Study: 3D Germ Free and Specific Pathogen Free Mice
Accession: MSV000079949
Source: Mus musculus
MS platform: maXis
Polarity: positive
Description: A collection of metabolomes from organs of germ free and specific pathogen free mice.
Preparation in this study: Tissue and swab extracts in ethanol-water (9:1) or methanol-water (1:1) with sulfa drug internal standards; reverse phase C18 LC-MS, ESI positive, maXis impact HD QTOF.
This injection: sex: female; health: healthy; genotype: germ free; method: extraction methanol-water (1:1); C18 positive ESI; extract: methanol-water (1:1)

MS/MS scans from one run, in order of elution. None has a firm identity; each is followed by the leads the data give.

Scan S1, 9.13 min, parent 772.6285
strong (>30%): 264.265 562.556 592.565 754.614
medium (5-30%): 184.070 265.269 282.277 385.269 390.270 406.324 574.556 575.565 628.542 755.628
Ion formula C44H86NO9+; adduct and structure open.

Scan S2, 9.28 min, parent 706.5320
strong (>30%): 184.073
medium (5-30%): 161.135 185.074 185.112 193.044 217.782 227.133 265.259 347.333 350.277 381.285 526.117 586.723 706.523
A weak lead: PC 30:0, C38H76NO8P, [M+H]+. A better scan would help confirm this. Estimated probability 0.66.
Peaks:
  184.073 C5H15NO4P+

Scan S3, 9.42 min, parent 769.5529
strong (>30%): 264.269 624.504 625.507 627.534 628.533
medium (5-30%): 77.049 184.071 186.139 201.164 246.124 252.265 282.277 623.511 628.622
Mass differences fit C2H8NO4P to 628.533. No formula scored well. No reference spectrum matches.

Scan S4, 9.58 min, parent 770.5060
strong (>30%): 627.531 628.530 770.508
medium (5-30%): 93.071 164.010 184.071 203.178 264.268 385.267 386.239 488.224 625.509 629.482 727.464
No formula scored well. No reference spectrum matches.

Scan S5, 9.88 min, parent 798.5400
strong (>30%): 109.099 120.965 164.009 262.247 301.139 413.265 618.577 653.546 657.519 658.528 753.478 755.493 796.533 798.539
Mass differences fit C2H8NO4P to 657.519. No formula scored well. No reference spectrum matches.

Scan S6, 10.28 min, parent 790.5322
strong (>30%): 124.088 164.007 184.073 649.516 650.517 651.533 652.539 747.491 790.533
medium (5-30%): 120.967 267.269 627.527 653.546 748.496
Best ion formula, uncertain: C45H77NO8P+. A better scan would help confirm this.

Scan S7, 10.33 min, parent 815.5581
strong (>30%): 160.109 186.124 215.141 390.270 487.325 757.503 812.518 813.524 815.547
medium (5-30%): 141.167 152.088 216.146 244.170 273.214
Best ion formula, uncertain: C46H81NaO8P+. This ion alone may not settle the call.

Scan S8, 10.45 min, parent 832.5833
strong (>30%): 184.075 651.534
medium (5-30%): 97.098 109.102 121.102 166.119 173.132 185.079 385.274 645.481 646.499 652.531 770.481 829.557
C48H83NO8P+; most likely C48H82NO8P as [M+H]+. No structure assigned. Estimated probability 0.75.
Peaks:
  109.102 C8H13+
  121.102 C9H13+
  173.132 C13H17+
  184.075 C12H10NO+
  385.274 C25H37O3+
  646.499 C39H69NO4P+

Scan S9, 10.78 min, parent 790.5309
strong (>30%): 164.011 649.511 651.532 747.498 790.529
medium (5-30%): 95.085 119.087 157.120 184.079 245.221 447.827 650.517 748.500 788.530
Mass differences fit C2H8NO4P to 649.511. Fragments with one fitting formula: 95.085 C7H11+. No formula scored well. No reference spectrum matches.

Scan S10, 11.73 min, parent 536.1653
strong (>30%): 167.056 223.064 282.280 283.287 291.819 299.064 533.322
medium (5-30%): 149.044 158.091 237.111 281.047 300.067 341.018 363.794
No formula scored well. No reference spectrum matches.
